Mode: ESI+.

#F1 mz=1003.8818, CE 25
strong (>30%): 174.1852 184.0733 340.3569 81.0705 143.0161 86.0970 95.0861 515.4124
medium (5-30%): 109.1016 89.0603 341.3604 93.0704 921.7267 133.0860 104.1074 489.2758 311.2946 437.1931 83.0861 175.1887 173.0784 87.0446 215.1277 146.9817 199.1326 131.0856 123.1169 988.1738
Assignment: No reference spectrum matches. Formula: undetermined. By mass alone: 109.1016 C8H13+, 104.1074 C5H14NO+, 95.0861 C7H11+, 93.0704 C7H9+, 89.0603 C4H9O2+, 87.0446 C4H7O2+, 86.0970 C5H12N+, 83.0861 C6H11+, 81.0705 C6H9+. Commonly read as 104.1074 (choline), 89.0603 (polyethylene glycol unit), though other structures fit.

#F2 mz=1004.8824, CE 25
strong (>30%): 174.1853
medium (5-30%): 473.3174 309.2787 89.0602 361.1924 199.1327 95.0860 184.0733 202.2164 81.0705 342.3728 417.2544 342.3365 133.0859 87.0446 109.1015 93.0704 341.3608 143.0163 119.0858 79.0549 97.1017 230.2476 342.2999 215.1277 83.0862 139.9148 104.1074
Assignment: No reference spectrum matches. Formula: undetermined. By mass alone: 109.1015 C8H13+, 104.1074 C5H14NO+, 97.1017 C7H13+, 95.0860 C7H11+, 93.0704 C7H9+, 89.0602 C4H9O2+, 87.0446 C4H7O2+, 83.0862 C6H11+, 81.0705 C6H9+, 79.0549 C6H7+. Commonly read as 89.0602 (polyethylene glycol unit), though other structures fit.

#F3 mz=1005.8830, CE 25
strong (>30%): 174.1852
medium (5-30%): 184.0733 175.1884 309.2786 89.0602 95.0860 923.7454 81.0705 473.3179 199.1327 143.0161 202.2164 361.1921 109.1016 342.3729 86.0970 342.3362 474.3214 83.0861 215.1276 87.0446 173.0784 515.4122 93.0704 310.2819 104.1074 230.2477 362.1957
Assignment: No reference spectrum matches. Formula: undetermined. By mass alone: 109.1016 C8H13+, 104.1074 C5H14NO+, 95.0860 C7H11+, 93.0704 C7H9+, 89.0602 C4H9O2+, 87.0446 C4H7O2+, 86.0970 C5H12N+, 83.0861 C6H11+, 81.0705 C6H9+. Commonly read as 89.0602 (polyethylene glycol unit), though other structures fit.

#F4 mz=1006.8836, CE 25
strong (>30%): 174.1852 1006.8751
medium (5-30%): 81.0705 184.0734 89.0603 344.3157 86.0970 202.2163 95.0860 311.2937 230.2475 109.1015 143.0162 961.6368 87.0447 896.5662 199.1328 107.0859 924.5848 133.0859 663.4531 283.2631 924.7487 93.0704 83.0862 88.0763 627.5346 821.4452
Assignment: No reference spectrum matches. Formula: undetermined. By mass alone: 109.1015 C8H13+, 107.0859 C8H11+, 95.0860 C7H11+, 93.0704 C7H9+, 89.0603 C4H9O2+, 88.0763 C4H10NO+, 87.0447 C4H7O2+, 86.0970 C5H12N+, 83.0862 C6H11+, 81.0705 C6H9+. Commonly read as 89.0603 (polyethylene glycol unit), though other structures fit.

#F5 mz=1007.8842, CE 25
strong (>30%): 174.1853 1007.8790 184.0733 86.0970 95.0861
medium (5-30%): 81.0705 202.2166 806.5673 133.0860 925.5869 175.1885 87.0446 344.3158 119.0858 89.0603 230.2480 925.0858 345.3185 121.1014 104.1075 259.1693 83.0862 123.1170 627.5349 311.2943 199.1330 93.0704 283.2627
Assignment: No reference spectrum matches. Formula: undetermined. By mass alone: 104.1075 C5H14NO+, 95.0861 C7H11+, 93.0704 C7H9+, 89.0603 C4H9O2+, 87.0446 C4H7O2+, 86.0970 C5H12N+, 83.0862 C6H11+, 81.0705 C6H9+. Commonly read as 104.1075 (choline), 89.0603 (polyethylene glycol unit), though other structures fit.

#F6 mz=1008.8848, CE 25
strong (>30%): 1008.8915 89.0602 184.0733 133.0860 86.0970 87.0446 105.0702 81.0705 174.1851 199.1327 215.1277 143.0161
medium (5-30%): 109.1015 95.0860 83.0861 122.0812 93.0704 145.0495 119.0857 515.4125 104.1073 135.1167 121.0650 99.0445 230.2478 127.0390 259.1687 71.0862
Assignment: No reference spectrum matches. Formula: undetermined. By mass alone: 109.1015 C8H13+, 105.0702 C8H9+, 104.1073 C5H14NO+, 99.0445 C5H7O2+, 95.0860 C7H11+, 93.0704 C7H9+, 89.0602 C4H9O2+, 87.0446 C4H7O2+, 86.0970 C5H12N+, 83.0861 C6H11+, 81.0705 C6H9+, 71.0862 C5H11+. Commonly read as 104.1073 (choline), 89.0602 (polyethylene glycol unit), though other structures fit.

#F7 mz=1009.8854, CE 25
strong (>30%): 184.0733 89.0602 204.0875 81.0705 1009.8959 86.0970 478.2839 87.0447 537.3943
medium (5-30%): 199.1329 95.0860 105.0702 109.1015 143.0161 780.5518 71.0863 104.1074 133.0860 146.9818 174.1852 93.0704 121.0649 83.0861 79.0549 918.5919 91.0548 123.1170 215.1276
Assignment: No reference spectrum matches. Formula: undetermined. By mass alone: 109.1015 C8H13+, 105.0702 C8H9+, 104.1074 C5H14NO+, 95.0860 C7H11+, 93.0704 C7H9+, 91.0548 C7H7+, 89.0602 C4H9O2+, 87.0447 C4H7O2+, 86.0970 C5H12N+, 83.0861 C6H11+, 81.0705 C6H9+, 79.0549 C6H7+, 71.0863 C5H11+. Commonly read as 104.1074 (choline), 89.0602 (polyethylene glycol unit), though other structures fit.

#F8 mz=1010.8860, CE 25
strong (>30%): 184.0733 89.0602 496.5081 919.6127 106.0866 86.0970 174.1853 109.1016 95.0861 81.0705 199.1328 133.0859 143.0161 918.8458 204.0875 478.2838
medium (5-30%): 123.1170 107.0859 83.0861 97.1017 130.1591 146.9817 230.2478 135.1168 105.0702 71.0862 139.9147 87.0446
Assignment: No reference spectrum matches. Formula: undetermined. By mass alone: 109.1016 C8H13+, 107.0859 C8H11+, 106.0866 C4H12NO2+, 105.0702 C8H9+, 97.1017 C7H13+, 95.0861 C7H11+, 89.0602 C4H9O2+, 87.0446 C4H7O2+, 86.0970 C5H12N+, 83.0861 C6H11+, 81.0705 C6H9+, 71.0862 C5H11+. Commonly read as 89.0602 (polyethylene glycol unit), though other structures fit.

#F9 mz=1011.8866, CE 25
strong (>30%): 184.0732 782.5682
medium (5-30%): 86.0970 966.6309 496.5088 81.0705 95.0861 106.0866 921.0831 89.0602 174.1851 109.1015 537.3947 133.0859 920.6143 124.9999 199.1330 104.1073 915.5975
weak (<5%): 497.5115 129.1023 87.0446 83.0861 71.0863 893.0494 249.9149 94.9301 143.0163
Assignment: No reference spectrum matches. Formula: undetermined. By mass alone: 109.1015 C8H13+, 106.0866 C4H12NO2+, 104.1073 C5H14NO+, 95.0861 C7H11+, 89.0602 C4H9O2+, 86.0970 C5H12N+, 81.0705 C6H9+.

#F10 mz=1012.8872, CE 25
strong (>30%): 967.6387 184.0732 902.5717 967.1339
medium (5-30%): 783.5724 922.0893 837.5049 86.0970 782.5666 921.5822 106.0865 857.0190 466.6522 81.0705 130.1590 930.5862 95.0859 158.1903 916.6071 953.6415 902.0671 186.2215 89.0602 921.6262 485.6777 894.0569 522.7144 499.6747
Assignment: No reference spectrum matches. Formula: undetermined. By mass alone: 106.0865 C4H12NO2+, 95.0859 C7H11+, 89.0602 C4H9O2+, 86.0970 C5H12N+, 81.0705 C6H9+.

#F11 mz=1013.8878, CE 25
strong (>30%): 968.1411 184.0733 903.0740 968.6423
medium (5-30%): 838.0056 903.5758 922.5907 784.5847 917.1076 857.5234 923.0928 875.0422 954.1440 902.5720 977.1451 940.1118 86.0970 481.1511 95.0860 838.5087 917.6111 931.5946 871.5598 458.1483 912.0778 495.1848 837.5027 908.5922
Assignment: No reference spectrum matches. Formula: undetermined. By mass alone: 95.0860 C7H11+, 86.0970 C5H12N+.

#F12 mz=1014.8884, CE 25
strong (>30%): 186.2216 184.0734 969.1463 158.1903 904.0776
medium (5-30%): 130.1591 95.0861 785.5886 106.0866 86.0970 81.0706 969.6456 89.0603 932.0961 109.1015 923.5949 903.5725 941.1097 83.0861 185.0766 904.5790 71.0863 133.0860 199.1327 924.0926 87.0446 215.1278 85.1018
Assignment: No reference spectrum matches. Formula: undetermined. By mass alone: 109.1015 C8H13+, 106.0866 C4H12NO2+, 95.0861 C7H11+, 89.0603 C4H9O2+, 87.0446 C4H7O2+, 86.0970 C5H12N+, 85.1018 C6H13+, 83.0861 C6H11+, 81.0706 C6H9+, 71.0863 C5H11+. Commonly read as 89.0603 (polyethylene glycol unit), though other structures fit.

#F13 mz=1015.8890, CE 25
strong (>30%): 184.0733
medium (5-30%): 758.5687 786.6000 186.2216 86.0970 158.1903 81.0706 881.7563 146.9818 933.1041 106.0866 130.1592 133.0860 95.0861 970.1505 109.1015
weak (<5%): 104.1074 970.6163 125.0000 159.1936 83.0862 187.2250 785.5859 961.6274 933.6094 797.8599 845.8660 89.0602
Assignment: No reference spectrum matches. Formula: undetermined. By mass alone: 109.1015 C8H13+, 106.0866 C4H12NO2+, 95.0861 C7H11+, 86.0970 C5H12N+, 81.0706 C6H9+.

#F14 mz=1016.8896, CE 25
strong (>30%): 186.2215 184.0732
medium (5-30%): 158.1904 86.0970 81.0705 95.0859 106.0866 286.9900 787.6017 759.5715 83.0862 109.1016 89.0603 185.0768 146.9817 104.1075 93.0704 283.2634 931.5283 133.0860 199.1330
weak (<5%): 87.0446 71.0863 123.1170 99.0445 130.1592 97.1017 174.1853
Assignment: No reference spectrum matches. Formula: undetermined. By mass alone: 109.1016 C8H13+, 106.0866 C4H12NO2+, 104.1075 C5H14NO+, 95.0859 C7H11+, 93.0704 C7H9+, 89.0603 C4H9O2+, 86.0970 C5H12N+, 83.0862 C6H11+, 81.0705 C6H9+.

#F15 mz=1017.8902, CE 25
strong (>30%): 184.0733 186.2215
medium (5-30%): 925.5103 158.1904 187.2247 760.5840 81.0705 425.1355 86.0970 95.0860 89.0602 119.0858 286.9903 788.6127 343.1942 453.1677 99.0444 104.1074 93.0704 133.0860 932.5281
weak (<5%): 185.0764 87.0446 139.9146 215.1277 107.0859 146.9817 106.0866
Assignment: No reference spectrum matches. Formula: undetermined. By mass alone: 104.1074 C5H14NO+, 99.0444 C5H7O2+, 95.0860 C7H11+, 93.0704 C7H9+, 89.0602 C4H9O2+, 86.0970 C5H12N+, 81.0705 C6H9+.

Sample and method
Organism: Mus musculus
MS platform: Thermo Q Exactive Plus Orbitrap
Run details: time: 12 weeks; treatment: vehicle (PBS); material: liver; chromatography: None (Direct infusion); sample source: Liver; condition: PBS
Data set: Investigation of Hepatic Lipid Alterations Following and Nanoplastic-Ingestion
